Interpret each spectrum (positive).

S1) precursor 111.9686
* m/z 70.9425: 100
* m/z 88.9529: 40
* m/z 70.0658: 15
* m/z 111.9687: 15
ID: Reads as inorganic or metal-containing ion. Confidence 0.80. Retention time: 3.4 min.

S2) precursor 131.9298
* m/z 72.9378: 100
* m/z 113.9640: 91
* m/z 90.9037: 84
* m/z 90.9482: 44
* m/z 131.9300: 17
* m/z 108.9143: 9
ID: Reads as inorganic or metal-containing ion. Confidence 0.80. Retention time: 3.4 min.

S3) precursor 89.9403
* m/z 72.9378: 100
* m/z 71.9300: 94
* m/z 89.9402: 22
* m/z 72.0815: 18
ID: Reads as inorganic or metal-containing ion. Confidence 0.80. Retention time: 3.4 min.

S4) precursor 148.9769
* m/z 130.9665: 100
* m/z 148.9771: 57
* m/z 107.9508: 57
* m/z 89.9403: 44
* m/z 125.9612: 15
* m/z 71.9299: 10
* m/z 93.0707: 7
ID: Reads as inorganic or metal-containing ion. Confidence 0.80. Retention time: 3.5 min.

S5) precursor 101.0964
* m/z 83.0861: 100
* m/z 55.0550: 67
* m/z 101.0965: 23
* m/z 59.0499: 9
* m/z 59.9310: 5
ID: Ion C6H13O+, likely [M+H]+ of C6H12O; structure open. Confidence 0.74. Retention time: 3.4 min.
Peak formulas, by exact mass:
- 101.0965 C6H13O+ precursor
- 83.0861 C6H11+ (H2O lost)
- 59.0499 C3H7O+ (C3H6 lost)
- 55.0550 C4H7+ (C2H6O lost)

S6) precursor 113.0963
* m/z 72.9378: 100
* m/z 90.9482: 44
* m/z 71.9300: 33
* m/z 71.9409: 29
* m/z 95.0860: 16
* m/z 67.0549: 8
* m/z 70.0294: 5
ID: Tentative composition C7H13O+. Some main peaks are unassigned, so the spectrum may be mixed. Retention time: 3.4 min.

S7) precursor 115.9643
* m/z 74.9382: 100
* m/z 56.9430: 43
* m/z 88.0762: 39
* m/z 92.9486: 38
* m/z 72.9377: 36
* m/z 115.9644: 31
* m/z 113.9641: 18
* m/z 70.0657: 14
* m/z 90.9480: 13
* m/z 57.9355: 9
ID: Reads as inorganic or metal-containing ion. Confidence 0.80. Retention time: 3.5 min.

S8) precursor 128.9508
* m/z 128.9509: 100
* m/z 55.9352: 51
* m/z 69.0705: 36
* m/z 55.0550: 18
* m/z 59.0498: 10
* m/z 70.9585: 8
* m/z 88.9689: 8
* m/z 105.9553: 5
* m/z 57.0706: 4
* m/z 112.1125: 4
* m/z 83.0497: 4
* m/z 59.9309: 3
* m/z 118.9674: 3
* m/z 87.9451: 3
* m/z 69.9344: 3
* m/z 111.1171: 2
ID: Unknown. Retention time: 3.4 min.

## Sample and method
Organism or sample type: Caenorhabditis elegans
Instrument: Q Exactive HF
Genotype: wild type (N2)
Material: worm body (endo-metabolome)
Method: MS2 acquisition: top5
Study: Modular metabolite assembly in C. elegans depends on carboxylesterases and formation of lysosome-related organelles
